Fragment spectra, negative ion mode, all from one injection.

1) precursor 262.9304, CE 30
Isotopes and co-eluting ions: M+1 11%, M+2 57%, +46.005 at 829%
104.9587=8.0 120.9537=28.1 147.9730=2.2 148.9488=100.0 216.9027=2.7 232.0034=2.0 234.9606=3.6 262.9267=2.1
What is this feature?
Reads as inorganic or metal-containing ion. tR 10.0 min.

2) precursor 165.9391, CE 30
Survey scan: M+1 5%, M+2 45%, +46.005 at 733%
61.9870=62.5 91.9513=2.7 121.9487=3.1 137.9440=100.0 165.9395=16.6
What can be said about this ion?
Reads as inorganic or metal-containing ion. tR 10.0 min.

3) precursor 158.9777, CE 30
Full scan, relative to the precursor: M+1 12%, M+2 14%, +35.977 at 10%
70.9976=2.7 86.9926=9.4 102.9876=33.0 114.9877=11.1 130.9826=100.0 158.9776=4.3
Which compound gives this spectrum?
Probably not a sample metabolite as such: magnesium adduct ion, MgC3H3O6-. tR 10.0 min.

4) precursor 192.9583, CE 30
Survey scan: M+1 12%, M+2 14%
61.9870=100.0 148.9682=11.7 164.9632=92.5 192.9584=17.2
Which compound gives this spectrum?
Reads as inorganic or metal-containing ion. This scan alone may not settle the call. tR 10.0 min.

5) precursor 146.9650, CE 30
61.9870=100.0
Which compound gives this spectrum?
Reads as inorganic or metal-containing ion. This scan alone may not settle the call. tR 10.0 min.

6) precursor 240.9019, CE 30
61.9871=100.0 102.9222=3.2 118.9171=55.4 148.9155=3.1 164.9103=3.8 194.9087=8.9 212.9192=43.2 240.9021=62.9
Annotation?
Reads as inorganic or metal-containing ion. tR 10.1 min.

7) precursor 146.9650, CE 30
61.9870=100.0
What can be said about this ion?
Reads as inorganic or metal-containing ion. This scan alone may not settle the call. tR 10.1 min.

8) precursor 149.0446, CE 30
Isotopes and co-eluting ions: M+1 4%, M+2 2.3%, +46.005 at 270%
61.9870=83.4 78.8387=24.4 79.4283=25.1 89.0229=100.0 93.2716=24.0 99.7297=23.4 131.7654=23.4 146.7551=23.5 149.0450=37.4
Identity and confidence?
Ion formula probably C5H9O5-. This scan alone may not settle the call. Some main peaks are unassigned, so the spectrum may be mixed. tR 10.1 min.

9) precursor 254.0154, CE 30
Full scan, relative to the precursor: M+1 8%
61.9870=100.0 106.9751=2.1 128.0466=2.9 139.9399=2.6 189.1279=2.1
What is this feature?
Reads as inorganic or metal-containing ion. tR 10.1 min.

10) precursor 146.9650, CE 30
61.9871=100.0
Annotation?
Reads as inorganic or metal-containing ion. This scan alone may not settle the call. tR 10.1 min.

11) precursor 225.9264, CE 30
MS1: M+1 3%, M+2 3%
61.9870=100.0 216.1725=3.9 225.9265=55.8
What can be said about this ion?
Reads as inorganic or metal-containing ion. This scan alone may not settle the call. tR 10.2 min.

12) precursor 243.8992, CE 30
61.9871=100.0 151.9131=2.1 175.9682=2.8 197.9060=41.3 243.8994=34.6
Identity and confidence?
Reads as inorganic or metal-containing ion. This scan alone may not settle the call. tR 10.2 min.

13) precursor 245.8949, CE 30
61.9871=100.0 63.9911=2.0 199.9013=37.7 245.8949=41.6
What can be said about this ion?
Reads as inorganic or metal-containing ion. This scan alone may not settle the call. tR 10.3 min.

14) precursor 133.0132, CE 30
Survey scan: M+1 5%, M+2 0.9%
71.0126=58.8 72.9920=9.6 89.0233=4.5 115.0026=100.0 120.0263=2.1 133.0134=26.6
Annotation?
[M-H]- of C4H6O5; best candidate, uncertain: Malic acid, O=C(O)CC(O)C(=O)O. tR 10.3 min.
Ranked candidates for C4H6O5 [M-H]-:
0.52 Malic acid, O=C(O)CC(O)C(=O)O
0.09 2,3-dihydroxy-4-oxobutanoic acid, O=CC(O)C(O)C(=O)O
0.08 2,4,4-trihydroxybut-3-enoic acid, O=C(O)C(O)C=C(O)O
0.04 3,4,4-trihydroxybut-2-enoic acid, O=C(O)C=C(O)C(O)O
0.27 something else
Assigned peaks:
71.0126 C3H3O2-
72.9920 C2HO3-
89.0233 C3H5O3-
115.0026 C4H3O4-
133.0134 C4H5O5- precursor

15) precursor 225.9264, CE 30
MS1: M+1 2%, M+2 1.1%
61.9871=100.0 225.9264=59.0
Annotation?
Reads as inorganic or metal-containing ion. This scan alone may not settle the call. tR 10.3 min.

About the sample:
Organism or sample type: Arabidopsis thaliana
MS platform: Thermo Q Exactive HF hybrid Orbitrap
Preparation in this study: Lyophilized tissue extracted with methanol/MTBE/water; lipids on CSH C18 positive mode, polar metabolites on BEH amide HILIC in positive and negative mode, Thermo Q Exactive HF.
Material: plant tissue
Method: HILIC amide, negative mode
Data set: Arabidopsis Nit1 knockout metabolomics
Accession: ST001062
